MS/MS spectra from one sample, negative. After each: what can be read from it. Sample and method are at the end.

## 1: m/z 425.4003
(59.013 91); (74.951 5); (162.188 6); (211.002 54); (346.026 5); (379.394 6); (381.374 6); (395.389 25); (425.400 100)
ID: The ion is C27H53O3-. RT = 1002 s Energy setting: 30.

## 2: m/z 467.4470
(54.048 3); (59.013 57); (87.044 13); (162.177 4); (214.269 4); (381.308 4); (391.167 3); (405.407 4); (421.442 17); (423.421 49) C28H55O2-; (437.436 41) C29H57O2-; (445.530 4); (467.446 100) C30H59O3- (precursor)
ID: The ion is C30H59O3-. Class: Fatty Acyls. RT = 1002 s Energy setting: 30.

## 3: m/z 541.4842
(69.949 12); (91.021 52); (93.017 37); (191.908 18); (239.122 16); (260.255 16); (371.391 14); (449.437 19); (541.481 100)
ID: Tentative composition C33H65O5-. This ion alone may not settle the call. Much of the strong signal is not assigned to this ion. RT = 1003 s Energy setting: 30.

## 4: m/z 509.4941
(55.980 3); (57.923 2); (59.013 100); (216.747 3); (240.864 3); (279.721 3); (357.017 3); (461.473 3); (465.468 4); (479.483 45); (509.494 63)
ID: The ion is C33H65O3-. RT = 1003 s Energy setting: 30.

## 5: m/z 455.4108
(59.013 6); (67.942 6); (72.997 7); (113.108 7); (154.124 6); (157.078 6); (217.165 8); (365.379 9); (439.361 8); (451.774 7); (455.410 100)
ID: Tentative composition C28H55O4-. RT = 1006 s Energy setting: 30.

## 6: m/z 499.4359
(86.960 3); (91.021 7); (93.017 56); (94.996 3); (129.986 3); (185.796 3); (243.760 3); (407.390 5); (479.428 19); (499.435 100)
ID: Tentative composition C30H59O5-. This ion alone may not settle the call. RT = 1006 s Energy setting: 30.

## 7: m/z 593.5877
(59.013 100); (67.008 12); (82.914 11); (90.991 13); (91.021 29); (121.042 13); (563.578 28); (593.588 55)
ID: Tentative composition C39H77O3-. RT = 1007 s Energy setting: 30.

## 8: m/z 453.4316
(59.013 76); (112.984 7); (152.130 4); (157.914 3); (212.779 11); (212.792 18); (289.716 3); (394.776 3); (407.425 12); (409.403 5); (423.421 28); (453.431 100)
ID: The ion is C29H57O3-. RT = 1007 s Energy setting: 30.

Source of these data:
Mass spectrometer: Thermo Q Exactive HF-X Orbitrap
Sample: method: reversed phase C30, polarity switching; run type: pooled QC; sec fraction: QC Pool; sample source: Plasma VLDL Fraction; material: Blood (plasma)
Project: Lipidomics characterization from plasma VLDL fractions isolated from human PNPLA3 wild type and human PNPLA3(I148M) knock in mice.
